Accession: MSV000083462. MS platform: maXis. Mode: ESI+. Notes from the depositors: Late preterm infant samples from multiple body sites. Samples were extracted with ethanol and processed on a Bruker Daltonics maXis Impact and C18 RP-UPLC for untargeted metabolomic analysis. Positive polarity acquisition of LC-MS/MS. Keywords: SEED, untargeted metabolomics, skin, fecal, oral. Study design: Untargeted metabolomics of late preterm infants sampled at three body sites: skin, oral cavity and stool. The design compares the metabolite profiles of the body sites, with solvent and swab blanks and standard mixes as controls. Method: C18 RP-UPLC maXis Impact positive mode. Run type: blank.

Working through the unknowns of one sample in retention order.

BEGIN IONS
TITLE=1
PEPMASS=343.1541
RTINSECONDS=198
95.050 3
105.034 100 C7H5O+
106.036 9
107.039 2
149.058 5 C9H9O2+
163.076 86 C10H11O2+
164.078 14
215.021 4
283.028 3
END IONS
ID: Tentatively Di(propylene glycol) dibenzoate, CC(COCC(C)OC(=O)c1ccccc1)OC(=O)c1ccccc1 (C20H22O5, [M+H]+). Class: Benzene and substituted derivatives. Estimated probability 0.60.
Chance of each structure for C20H22O5 [M+H]+: Di(propylene glycol) dibenzoate, CC(COCC(C)OC(=O)c1ccccc1)OC(=O)c1ccccc1 60%; 2-(2-benzoyloxypropoxy)propyl benzoate, CC(COC(=O)c1ccccc1)OCC(C)OC(=O)c1ccccc1 11%; 3-(3-benzoyloxypropoxy)propyl benzoate, O=C(OCCCOCCCOC(=O)c1ccccc1)c1ccccc1 10%; 2-(1-benzoyloxypropan-2-yloxy)propyl benzoate, CC(COC(=O)c1ccccc1)OC(C)COC(=O)c1ccccc1 9%; other 10%

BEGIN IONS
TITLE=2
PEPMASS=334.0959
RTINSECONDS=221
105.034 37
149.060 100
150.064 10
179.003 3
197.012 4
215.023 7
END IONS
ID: Candidate ion formulas, none certain: C15H17N3O4P+, score 0.10.

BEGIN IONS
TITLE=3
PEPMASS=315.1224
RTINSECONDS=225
105.034 31 C7H5O+
106.037 3
149.060 100 C9H9O2+
150.063 10
END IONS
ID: Tentatively Diethylene glycol dibenzoate, O=C(OCCOCCOC(=O)c1ccccc1)c1ccccc1 (C18H18O5, [M+H]+). Estimated probability 0.56.
Chance of each structure for C18H18O5 [M+H]+: Diethylene glycol dibenzoate, O=C(OCCOCCOC(=O)c1ccccc1)c1ccccc1 56%; other 44%

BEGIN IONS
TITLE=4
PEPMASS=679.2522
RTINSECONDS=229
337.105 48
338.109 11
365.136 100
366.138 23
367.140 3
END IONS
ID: Candidate ion formulas, none certain: C40H39O10+, score 0.15.

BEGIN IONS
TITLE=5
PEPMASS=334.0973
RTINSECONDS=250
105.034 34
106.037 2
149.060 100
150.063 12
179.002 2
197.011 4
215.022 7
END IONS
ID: No annotation.

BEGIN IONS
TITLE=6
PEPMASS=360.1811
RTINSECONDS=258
105.034 59 C7H5O+
149.060 10 C9H9O2+
163.076 100 C10H11O2+
164.079 12
285.065 7
END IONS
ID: Tentatively Di(propylene glycol) dibenzoate, CC(COCC(C)OC(=O)c1ccccc1)OC(=O)c1ccccc1 (C20H22O5, [M+NH4]+). Class: Benzene and substituted derivatives. Estimated probability 0.63.
Chance of each structure for C20H22O5 [M+NH4]+: Di(propylene glycol) dibenzoate, CC(COCC(C)OC(=O)c1ccccc1)OC(=O)c1ccccc1 63%; 2-(2-benzoyloxypropoxy)propyl benzoate, CC(COC(=O)c1ccccc1)OCC(C)OC(=O)c1ccccc1 14%; 2-(1-benzoyloxypropan-2-yloxy)propyl benzoate, CC(COC(=O)c1ccccc1)OC(C)COC(=O)c1ccccc1 6%; 3-(3-benzoyloxypropoxy)propyl benzoate, O=C(OCCCOCCCOC(=O)c1ccccc1)c1ccccc1 4%; other 13%

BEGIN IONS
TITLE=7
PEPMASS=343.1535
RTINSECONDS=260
105.033 100 C7H5O+
106.039 12
149.058 4
163.076 93 C10H11O2+
164.078 8
179.003 3
197.011 3
215.024 4
218.023 2
283.022 3
END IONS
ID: Tentatively Di(propylene glycol) dibenzoate, CC(COCC(C)OC(=O)c1ccccc1)OC(=O)c1ccccc1 (C20H22O5, [M+H]+). Class: Benzene and substituted derivatives. Estimated probability 0.60.
Chance of each structure for C20H22O5 [M+H]+: Di(propylene glycol) dibenzoate, CC(COCC(C)OC(=O)c1ccccc1)OC(=O)c1ccccc1 60%; 2-(2-benzoyloxypropoxy)propyl benzoate, CC(COC(=O)c1ccccc1)OCC(C)OC(=O)c1ccccc1 11%; 3-(3-benzoyloxypropoxy)propyl benzoate, O=C(OCCCOCCCOC(=O)c1ccccc1)c1ccccc1 10%; 2-(1-benzoyloxypropan-2-yloxy)propyl benzoate, CC(COC(=O)c1ccccc1)OC(C)COC(=O)c1ccccc1 9%; other 10%

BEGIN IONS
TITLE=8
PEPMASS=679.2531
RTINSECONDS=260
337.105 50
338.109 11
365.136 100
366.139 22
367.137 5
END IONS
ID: Candidate ion formulas, none certain: C40H39O10+, score 0.17.

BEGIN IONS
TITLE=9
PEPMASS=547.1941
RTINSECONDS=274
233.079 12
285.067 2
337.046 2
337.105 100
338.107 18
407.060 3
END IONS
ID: Candidate ion formulas, none certain: C26H31N2O11+, score 0.09.

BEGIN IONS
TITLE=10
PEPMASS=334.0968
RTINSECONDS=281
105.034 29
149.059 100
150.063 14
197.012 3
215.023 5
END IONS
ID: No annotation.

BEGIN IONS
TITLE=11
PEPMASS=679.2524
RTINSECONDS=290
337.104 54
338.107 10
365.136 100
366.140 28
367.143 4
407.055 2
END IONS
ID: Candidate ion formulas, none certain: C40H39O10+, score 0.16.

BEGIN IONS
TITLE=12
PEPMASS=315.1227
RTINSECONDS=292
105.034 38 C7H5O+
106.037 3
149.060 100 C9H9O2+
150.063 12
END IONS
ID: Tentatively Diethylene glycol dibenzoate, O=C(OCCOCCOC(=O)c1ccccc1)c1ccccc1 (C18H18O5, [M+H]+). Estimated probability 0.56.
Chance of each structure for C18H18O5 [M+H]+: Diethylene glycol dibenzoate, O=C(OCCOCCOC(=O)c1ccccc1)c1ccccc1 56%; other 44%

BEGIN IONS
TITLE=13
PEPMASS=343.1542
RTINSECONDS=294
95.047 3
105.034 100 C7H5O+
106.038 7
149.060 3
163.075 78 C10H11O2+
164.078 13
179.001 3
187.026 2
197.011 3
215.018 4
END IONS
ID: Tentatively Di(propylene glycol) dibenzoate, CC(COCC(C)OC(=O)c1ccccc1)OC(=O)c1ccccc1 (C20H22O5, [M+H]+). Class: Benzene and substituted derivatives. Estimated probability 0.60.
Chance of each structure for C20H22O5 [M+H]+: Di(propylene glycol) dibenzoate, CC(COCC(C)OC(=O)c1ccccc1)OC(=O)c1ccccc1 60%; 2-(2-benzoyloxypropoxy)propyl benzoate, CC(COC(=O)c1ccccc1)OCC(C)OC(=O)c1ccccc1 11%; 3-(3-benzoyloxypropoxy)propyl benzoate, O=C(OCCCOCCCOC(=O)c1ccccc1)c1ccccc1 10%; 2-(1-benzoyloxypropan-2-yloxy)propyl benzoate, CC(COC(=O)c1ccccc1)OC(C)COC(=O)c1ccccc1 9%; other 10%

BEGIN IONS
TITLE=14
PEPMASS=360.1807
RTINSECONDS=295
105.034 69 C7H5O+
149.060 7 C9H9O2+
163.076 100 C10H11O2+
164.079 11
197.016 5
215.021 9
267.055 6
END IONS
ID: Tentatively Di(propylene glycol) dibenzoate, CC(COCC(C)OC(=O)c1ccccc1)OC(=O)c1ccccc1 (C20H22O5, [M+NH4]+). Class: Benzene and substituted derivatives. Estimated probability 0.62.
Chance of each structure for C20H22O5 [M+NH4]+: Di(propylene glycol) dibenzoate, CC(COCC(C)OC(=O)c1ccccc1)OC(=O)c1ccccc1 62%; 2-(2-benzoyloxypropoxy)propyl benzoate, CC(COC(=O)c1ccccc1)OCC(C)OC(=O)c1ccccc1 14%; 2-(1-benzoyloxypropan-2-yloxy)propyl benzoate, CC(COC(=O)c1ccccc1)OC(C)COC(=O)c1ccccc1 6%; 3-(3-benzoyloxypropoxy)propyl benzoate, O=C(OCCCOCCCOC(=O)c1ccccc1)c1ccccc1 4%; other 14%

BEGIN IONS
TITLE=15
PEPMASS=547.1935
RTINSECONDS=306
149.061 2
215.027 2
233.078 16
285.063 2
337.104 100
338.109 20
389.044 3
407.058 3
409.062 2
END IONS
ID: Candidate ion formulas, none certain: C26H31N2O11+, score 0.18.

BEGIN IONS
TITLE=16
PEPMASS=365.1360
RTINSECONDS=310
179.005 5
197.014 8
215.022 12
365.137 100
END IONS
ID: Tentative composition C20H22NaO5+. This ion alone may not settle the call.

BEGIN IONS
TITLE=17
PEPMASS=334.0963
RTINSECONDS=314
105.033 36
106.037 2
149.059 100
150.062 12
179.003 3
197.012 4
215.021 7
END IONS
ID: Unknown.

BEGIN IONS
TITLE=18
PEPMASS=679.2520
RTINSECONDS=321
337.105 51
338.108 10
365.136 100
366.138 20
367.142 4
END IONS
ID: Candidate ion formulas, none certain: C40H39O10+, score 0.14.

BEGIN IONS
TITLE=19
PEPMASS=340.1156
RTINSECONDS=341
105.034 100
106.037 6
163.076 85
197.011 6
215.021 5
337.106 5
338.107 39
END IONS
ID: Candidate ion formulas, none certain: C19H18NO5+, score 0.18.

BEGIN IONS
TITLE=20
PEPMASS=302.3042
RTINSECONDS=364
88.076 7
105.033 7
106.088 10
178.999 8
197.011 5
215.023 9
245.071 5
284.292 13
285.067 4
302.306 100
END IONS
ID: Tentative composition C18H40NO2+.

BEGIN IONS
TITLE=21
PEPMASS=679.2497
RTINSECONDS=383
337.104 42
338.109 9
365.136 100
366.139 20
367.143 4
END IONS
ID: Likely formula C19H20O5 ([2M+Na]+, ion C38H40NaO10+). This ion alone may not settle the call. Estimated probability 0.84.

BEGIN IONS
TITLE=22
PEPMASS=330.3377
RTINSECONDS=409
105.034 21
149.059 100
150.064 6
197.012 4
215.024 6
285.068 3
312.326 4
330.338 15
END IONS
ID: Ion formula C20H44NO2+; adduct and structure open.

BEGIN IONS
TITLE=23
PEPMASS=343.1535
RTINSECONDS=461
105.034 95 C7H5O+
106.036 4
163.075 100 C10H11O2+
164.078 14
197.011 4
215.018 5
267.053 4
END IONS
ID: Tentatively Di(propylene glycol) dibenzoate, CC(COCC(C)OC(=O)c1ccccc1)OC(=O)c1ccccc1 (C20H22O5, [M+H]+). Class: Benzene and substituted derivatives. Estimated probability 0.61.
Chance of each structure for C20H22O5 [M+H]+: Di(propylene glycol) dibenzoate, CC(COCC(C)OC(=O)c1ccccc1)OC(=O)c1ccccc1 61%; 2-(2-benzoyloxypropoxy)propyl benzoate, CC(COC(=O)c1ccccc1)OCC(C)OC(=O)c1ccccc1 11%; 3-(3-benzoyloxypropoxy)propyl benzoate, O=C(OCCCOCCCOC(=O)c1ccccc1)c1ccccc1 10%; 2-(1-benzoyloxypropan-2-yloxy)propyl benzoate, CC(COC(=O)c1ccccc1)OC(C)COC(=O)c1ccccc1 9%; other 9%

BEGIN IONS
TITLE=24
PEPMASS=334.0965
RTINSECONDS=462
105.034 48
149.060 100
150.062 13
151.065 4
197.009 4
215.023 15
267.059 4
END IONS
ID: Unknown.

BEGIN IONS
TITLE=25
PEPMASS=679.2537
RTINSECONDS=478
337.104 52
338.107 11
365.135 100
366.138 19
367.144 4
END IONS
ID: Candidate ion formulas, none certain: C40H39O10+, score 0.14.

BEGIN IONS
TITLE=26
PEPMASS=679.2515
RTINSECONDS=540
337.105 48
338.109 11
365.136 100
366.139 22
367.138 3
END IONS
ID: Candidate ion formulas, none certain: C40H39O10+, score 0.12.

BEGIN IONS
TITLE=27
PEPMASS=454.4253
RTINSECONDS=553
138.127 67 C9H16N+
139.130 13
166.122 40 C10H16NO+
184.133 97 C10H18NO2+
268.301 19 C18H38N+
270.315 100 C18H40N+
271.318 18
408.422 36 C27H54NO+ loss of CH2O2
436.415 33 C28H54NO2+ loss of H2O
452.520 52
END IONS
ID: [M+H]+ of C28H55NO3; a weak lead is 10-(octadecylamino)-10-oxodecanoic acid, CCCCCCCCCCCCCCCCCCNC(=O)CCCCCCCCC(=O)O or something close to it. Class: Fatty Acyls. Estimated probability 0.67.
Chance of each structure for C28H55NO3 [M+H]+: 10-(octadecylamino)-10-oxodecanoic acid, CCCCCCCCCCCCCCCCCCNC(=O)CCCCCCCCC(=O)O 67%; other 33%

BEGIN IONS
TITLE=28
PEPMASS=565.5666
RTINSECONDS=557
281.298 17 C18H37N2+
282.278 100 C18H36NO+
283.282 24
299.310 23
309.325 12 C20H41N2+
310.311 90 C20H40NO+
311.314 27
327.337 29 C20H43N2O+
337.104 13
565.567 10 precursor
END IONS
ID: Likely N-[2-(hexadecanoylamino)ethyl]octadecanamide, CCCCCCCCCCCCCCCCCC(=O)NCCNC(=O)CCCCCCCCCCCCCCC or a close isomer (C36H72N2O2, [M+H]+). Class: Fatty Acyls. Estimated probability 0.73.
Chance of each structure for C36H72N2O2 [M+H]+: N-[2-(hexadecanoylamino)ethyl]octadecanamide, CCCCCCCCCCCCCCCCCC(=O)NCCNC(=O)CCCCCCCCCCCCCCC 73%; other 27%

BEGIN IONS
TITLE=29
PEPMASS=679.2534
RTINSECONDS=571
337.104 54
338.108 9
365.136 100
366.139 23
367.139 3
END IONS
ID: Candidate ion formulas, none certain: C40H39O10+, score 0.14.

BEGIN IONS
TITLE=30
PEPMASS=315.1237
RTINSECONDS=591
105.033 44 C7H5O+
106.038 4
149.036 5
149.060 100 C9H9O2+
150.064 17
END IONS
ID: Likely Diethylene glycol dibenzoate, O=C(OCCOCCOC(=O)c1ccccc1)c1ccccc1 or a close isomer (C18H18O5, [M+H]+). Estimated probability 0.89.
Chance of each structure for C18H18O5 [M+H]+: Diethylene glycol dibenzoate, O=C(OCCOCCOC(=O)c1ccccc1)c1ccccc1 42%; other 58%

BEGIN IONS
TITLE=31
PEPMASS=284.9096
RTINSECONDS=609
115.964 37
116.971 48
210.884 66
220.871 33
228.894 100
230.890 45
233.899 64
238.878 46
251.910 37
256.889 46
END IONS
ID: Likely inorganic or metal-containing ion. Estimated probability 0.80.

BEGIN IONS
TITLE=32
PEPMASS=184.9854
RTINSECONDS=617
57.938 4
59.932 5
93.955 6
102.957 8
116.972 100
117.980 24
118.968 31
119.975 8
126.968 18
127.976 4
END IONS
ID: Likely inorganic or metal-containing ion. Estimated probability 0.80.

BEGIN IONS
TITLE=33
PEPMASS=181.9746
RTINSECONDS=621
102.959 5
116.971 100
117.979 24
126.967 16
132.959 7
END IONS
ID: Likely inorganic or metal-containing ion. Estimated probability 0.80.

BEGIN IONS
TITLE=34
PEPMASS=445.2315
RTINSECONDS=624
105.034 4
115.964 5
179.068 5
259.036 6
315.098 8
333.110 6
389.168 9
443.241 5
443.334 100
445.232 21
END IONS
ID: Tentative composition C20H39NaO7P+. Some main peaks are unassigned, so the spectrum may be mixed.
